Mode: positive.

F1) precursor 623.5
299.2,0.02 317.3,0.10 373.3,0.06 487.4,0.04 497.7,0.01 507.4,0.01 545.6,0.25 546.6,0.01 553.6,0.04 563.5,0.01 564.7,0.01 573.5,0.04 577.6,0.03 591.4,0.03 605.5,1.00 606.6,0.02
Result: Reads as inorganic or metal-containing ion. Estimated probability 0.65. RT = 1704 s

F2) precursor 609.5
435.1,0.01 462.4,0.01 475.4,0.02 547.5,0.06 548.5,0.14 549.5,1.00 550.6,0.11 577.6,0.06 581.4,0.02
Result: Reads as inorganic or metal-containing ion. Estimated probability 0.65. RT = 1742 s

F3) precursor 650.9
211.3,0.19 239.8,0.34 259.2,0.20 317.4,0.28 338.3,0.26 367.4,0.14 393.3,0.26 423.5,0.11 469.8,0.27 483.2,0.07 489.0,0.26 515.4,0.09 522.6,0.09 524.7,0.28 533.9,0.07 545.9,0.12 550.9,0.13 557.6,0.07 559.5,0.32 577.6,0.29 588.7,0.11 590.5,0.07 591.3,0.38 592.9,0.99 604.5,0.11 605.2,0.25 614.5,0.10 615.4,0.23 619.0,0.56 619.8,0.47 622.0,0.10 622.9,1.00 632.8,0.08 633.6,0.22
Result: Reads as inorganic or metal-containing ion. Estimated probability 0.65. RT = 1769 s

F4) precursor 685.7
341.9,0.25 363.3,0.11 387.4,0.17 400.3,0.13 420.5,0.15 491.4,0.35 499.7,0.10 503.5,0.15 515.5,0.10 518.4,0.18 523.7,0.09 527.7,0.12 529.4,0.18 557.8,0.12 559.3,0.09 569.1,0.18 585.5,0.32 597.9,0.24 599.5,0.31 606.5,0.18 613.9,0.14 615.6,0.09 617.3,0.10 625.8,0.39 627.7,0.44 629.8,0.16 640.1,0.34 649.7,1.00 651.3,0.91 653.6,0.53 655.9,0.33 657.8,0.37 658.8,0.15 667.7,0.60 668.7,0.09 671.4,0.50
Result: Reads as inorganic or metal-containing ion. Estimated probability 0.65. RT = 1788 s

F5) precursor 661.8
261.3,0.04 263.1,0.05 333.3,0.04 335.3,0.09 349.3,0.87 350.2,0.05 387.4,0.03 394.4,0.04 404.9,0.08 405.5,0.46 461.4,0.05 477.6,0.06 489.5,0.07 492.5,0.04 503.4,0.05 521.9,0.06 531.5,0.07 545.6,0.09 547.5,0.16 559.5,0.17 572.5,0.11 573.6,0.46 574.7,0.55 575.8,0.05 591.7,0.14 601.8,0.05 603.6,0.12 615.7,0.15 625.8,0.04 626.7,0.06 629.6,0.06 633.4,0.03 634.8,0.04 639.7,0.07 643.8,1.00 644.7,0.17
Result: Reads as inorganic or metal-containing ion. Estimated probability 0.65. RT = 1807 s

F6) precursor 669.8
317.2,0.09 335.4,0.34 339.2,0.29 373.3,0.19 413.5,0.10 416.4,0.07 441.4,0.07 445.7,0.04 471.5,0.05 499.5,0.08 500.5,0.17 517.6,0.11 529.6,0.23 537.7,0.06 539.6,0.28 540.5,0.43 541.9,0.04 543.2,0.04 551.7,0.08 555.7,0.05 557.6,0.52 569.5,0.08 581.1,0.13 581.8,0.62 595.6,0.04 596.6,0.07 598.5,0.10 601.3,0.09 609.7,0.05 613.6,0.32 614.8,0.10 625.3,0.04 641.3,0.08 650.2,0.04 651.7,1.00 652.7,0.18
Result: Reads as inorganic or metal-containing ion. Estimated probability 0.65. RT = 1822 s

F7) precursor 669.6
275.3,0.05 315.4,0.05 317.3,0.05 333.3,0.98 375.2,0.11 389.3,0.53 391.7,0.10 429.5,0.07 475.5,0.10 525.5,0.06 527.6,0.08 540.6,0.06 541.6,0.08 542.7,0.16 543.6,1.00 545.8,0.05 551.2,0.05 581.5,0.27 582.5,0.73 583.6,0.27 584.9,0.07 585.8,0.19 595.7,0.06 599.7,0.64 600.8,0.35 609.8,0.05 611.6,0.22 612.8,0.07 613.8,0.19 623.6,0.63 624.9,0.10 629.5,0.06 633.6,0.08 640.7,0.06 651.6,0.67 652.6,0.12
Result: Reads as inorganic or metal-containing ion. Estimated probability 0.65. RT = 1860 s

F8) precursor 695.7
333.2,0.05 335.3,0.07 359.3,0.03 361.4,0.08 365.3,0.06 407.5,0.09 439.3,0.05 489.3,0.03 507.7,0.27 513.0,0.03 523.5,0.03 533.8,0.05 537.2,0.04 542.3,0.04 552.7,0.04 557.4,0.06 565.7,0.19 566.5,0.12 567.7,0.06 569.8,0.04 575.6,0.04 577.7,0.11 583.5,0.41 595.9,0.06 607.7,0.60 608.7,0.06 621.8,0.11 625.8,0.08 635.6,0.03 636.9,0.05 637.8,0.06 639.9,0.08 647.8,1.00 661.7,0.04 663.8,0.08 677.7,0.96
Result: Reads as inorganic or metal-containing ion. Estimated probability 0.65. RT = 1866 s

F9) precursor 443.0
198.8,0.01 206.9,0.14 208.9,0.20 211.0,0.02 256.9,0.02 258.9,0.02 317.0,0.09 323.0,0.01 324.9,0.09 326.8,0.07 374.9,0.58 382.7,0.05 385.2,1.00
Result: Reads as inorganic or metal-containing ion. Estimated probability 0.65. RT = 1926 s

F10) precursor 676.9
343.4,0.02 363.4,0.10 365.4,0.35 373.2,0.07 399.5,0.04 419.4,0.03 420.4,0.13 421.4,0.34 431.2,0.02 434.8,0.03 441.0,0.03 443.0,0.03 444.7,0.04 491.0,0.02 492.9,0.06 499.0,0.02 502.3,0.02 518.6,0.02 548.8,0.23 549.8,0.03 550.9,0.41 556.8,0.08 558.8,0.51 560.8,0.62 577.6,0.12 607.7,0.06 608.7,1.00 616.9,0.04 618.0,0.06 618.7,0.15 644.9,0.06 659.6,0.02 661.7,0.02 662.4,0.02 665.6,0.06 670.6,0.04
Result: Reads as inorganic or metal-containing ion. Estimated probability 0.65. RT = 1948 s

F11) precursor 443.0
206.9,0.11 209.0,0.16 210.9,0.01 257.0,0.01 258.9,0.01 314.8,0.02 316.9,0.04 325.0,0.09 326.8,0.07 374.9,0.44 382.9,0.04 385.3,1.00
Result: Reads as inorganic or metal-containing ion. Estimated probability 0.65. RT = 1956 s

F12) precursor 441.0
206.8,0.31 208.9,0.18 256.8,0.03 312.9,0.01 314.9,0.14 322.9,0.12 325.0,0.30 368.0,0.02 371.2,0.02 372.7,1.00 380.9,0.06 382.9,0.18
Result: Reads as inorganic or metal-containing ion. Estimated probability 0.65. RT = 1960 s

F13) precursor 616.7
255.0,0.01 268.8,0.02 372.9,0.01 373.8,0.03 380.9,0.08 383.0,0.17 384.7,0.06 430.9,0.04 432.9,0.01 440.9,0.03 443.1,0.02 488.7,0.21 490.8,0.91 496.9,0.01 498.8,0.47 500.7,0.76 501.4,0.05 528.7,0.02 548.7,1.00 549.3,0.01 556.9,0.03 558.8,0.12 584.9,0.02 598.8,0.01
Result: Reads as inorganic or metal-containing ion. Estimated probability 0.65. RT = 1963 s

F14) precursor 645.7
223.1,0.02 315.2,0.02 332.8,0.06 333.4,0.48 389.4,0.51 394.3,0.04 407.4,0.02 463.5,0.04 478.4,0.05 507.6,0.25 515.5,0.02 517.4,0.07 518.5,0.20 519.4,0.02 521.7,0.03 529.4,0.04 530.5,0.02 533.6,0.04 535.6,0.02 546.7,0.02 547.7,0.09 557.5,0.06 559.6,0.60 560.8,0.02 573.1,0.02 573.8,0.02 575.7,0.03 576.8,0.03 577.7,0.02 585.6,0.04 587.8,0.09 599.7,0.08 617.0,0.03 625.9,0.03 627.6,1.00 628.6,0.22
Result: Reads as inorganic or metal-containing ion. Estimated probability 0.65. RT = 1982 s

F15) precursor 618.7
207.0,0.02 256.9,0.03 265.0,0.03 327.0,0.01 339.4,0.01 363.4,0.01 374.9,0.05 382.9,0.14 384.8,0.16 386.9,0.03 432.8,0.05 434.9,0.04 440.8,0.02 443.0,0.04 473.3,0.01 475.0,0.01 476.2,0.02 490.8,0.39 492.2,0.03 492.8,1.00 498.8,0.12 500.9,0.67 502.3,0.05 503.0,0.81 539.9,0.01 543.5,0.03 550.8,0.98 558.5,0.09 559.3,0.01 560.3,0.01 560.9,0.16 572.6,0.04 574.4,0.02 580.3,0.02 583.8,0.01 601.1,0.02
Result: Reads as inorganic or metal-containing ion. Estimated probability 0.65. RT = 1984 s

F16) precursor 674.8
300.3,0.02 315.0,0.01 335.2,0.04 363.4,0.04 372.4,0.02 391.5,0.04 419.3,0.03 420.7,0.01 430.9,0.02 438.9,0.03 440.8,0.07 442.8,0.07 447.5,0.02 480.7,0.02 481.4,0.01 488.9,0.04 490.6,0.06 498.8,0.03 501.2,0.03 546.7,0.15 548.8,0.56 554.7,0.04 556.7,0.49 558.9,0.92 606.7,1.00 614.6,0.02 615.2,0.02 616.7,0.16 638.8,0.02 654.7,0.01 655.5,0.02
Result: Reads as inorganic or metal-containing ion. Estimated probability 0.65. RT = 1985 s

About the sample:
Species: Actaea racemosa
MS platform: LTQ XL
This injection: material: seed extract
Title: Analysis of botanicals and botanical supplements by LC-MS/MS-based molecular networking: approaches for annotating plant metabolites and authentication
Accession: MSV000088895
